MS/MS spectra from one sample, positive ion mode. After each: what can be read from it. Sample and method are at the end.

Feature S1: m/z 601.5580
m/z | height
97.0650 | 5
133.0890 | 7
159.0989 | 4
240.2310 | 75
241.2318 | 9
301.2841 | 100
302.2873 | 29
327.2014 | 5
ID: Tentative composition C34H73N4O4+. Confidence 0.87. Retention 4.8 min.
Annotated peaks: 301.2841 C17H37N2O2+; 240.2310 C15H30NO+; 97.0650 C6H9O+

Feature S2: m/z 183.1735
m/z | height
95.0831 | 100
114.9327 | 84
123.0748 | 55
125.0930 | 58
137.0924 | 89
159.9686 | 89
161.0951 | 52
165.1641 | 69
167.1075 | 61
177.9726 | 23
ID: Tentative composition C12H23O+. Some main peaks are unassigned, so the spectrum may be mixed. Retention 5.3 min.

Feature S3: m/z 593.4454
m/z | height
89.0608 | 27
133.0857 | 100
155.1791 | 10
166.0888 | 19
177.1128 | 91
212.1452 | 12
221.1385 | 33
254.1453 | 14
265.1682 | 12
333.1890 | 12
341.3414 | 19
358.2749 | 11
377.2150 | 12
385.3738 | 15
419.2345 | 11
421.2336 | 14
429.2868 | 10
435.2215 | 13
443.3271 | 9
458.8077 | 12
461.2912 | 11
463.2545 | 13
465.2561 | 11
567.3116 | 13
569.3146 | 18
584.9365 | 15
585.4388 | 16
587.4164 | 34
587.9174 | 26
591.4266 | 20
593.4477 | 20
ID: Low-mass fragments fit 155.1791 C11H23+, 89.0608 C4H9O2+. No confident formula. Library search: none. Retention 8.1 min.

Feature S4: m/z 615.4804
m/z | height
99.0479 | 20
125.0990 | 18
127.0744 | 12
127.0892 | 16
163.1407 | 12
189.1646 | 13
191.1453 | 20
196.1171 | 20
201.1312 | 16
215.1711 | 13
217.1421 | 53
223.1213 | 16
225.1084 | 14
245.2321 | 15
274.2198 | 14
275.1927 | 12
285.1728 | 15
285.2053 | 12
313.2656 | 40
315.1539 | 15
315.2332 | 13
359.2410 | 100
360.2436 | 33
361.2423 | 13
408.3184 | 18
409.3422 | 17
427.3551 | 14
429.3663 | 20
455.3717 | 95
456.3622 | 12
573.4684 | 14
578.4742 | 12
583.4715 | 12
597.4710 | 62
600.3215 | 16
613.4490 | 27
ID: Neutral losses: H2O to 597.4710, C2H2O to 573.4684. No confident formula. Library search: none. Retention 8.3 min.

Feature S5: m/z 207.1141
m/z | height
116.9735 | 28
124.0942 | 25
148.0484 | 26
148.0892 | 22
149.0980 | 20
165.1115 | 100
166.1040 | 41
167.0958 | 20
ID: Tentative composition C11H15N2O2+. This scan alone may not settle the call. Retention 9.4 min.

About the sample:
Source: Homo sapiens
Instrument: maXis
Preparation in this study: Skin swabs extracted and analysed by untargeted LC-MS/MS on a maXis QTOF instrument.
Sample metadata: material: skin swab; clinical group: healthy
Title: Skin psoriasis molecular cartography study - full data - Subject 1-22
